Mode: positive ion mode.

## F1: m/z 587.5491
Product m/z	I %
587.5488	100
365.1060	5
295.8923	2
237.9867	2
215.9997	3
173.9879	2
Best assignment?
The ion is C36H72N2NaO2+. This ion alone may not settle the call. RT 13.0 min.

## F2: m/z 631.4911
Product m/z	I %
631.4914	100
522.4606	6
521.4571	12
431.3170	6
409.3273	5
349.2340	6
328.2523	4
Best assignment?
Best ion formula, uncertain: C37H68NaO6+. RT 12.4 min.

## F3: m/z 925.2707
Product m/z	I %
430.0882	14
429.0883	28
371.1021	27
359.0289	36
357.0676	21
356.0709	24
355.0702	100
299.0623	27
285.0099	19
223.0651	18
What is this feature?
Reads as siloxane background ion. (p = 0.95). RT 11.4 min.

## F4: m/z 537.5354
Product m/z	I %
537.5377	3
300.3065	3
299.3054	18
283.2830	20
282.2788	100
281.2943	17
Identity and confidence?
Tentatively N-[2-(hexadecanoylamino)ethyl]hexadecanamide, CCCCCCCCCCCCCCCC(=O)NCCNC(=O)CCCCCCCCCCCCCCC or a related isomer (C34H68N2O2, [M+H]+). (p = 0.68). RT 12.0 min.
Possible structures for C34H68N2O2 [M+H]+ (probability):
N-[2-(hexadecanoylamino)ethyl]hexadecanamide, CCCCCCCCCCCCCCCC(=O)NCCNC(=O)CCCCCCCCCCCCCCC: 68%
something else: 32%

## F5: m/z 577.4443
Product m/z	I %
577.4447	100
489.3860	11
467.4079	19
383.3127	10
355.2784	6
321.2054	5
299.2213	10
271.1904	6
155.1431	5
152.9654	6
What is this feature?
Likely formula C33H62O6 ([M+Na]+, ion C33H62NaO6+). Likely class: Glycerolipids. (p = 0.96). RT 11.8 min.

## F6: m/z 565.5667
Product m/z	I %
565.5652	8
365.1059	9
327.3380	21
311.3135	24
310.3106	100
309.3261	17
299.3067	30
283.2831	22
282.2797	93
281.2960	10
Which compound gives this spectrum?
Likely N-[2-(hexadecanoylamino)ethyl]octadecanamide, CCCCCCCCCCCCCCCCCC(=O)NCCNC(=O)CCCCCCCCCCCCCCC or a close isomer (C36H72N2O2, [M+H]+). Likely class: Fatty Acyls. (p = 0.73). RT 13.1 min.
Possible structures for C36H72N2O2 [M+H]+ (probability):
N-[2-(hexadecanoylamino)ethyl]octadecanamide, CCCCCCCCCCCCCCCCCC(=O)NCCNC(=O)CCCCCCCCCCCCCCC: 73%
something else: 27%

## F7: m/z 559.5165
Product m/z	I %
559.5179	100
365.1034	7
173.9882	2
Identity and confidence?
The ion is C34H68N2NaO2+. This ion alone may not settle the call. RT 11.9 min.

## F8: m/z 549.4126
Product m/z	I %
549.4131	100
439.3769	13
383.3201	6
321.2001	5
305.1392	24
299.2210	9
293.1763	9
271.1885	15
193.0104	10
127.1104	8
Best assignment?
The ion is C31H58NaO6+. RT 11.2 min.

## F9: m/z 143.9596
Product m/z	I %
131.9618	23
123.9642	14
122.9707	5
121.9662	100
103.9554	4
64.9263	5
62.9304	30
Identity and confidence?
Reads as inorganic or metal-containing ion. (p = 0.80). RT 12.2 min.

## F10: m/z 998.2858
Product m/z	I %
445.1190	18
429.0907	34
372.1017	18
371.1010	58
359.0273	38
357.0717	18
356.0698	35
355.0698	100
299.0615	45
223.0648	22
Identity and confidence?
Reads as siloxane background ion. (p = 0.95). RT 11.9 min.

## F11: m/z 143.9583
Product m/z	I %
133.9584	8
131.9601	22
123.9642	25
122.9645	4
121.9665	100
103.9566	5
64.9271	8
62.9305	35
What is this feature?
Reads as inorganic or metal-containing ion. (p = 0.80). RT 12.7 min.

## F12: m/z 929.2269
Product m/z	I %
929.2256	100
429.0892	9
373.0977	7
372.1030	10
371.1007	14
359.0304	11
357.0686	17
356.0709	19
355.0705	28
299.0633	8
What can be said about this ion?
Reads as siloxane background ion. (p = 0.95). RT 11.4 min.

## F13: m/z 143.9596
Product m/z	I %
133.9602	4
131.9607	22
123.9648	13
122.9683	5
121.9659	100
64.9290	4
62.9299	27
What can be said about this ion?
Reads as inorganic or metal-containing ion. (p = 0.80). RT 11.7 min.

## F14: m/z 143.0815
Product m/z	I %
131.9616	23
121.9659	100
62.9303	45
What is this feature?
Best ion formula, uncertain: C6H11N2O2+. Much of the strong signal is not assigned to this ion. RT 13.1 min.

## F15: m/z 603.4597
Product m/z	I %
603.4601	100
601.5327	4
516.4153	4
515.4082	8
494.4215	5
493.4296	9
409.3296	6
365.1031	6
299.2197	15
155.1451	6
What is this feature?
Best ion formula, uncertain: C35H64NaO6+. RT 11.8 min.

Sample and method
Source given for the study: food fermentation metagenome
MS platform: maXis
Study design: Longitudinal metabolomics of milk fermented into yogurt, including home-fermented yogurt, used as a tutorial dataset. The design contrasts yogurt samples with the unfermented milk.
Treatment: fermented with yogurt culture
Method: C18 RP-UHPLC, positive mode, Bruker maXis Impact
Extract: ethanol
Material: yogurt (milk with yogurt culture)
Title: Qiime2 Metabolomics Plugin - Tutorial - Longitudinal Data
Accession: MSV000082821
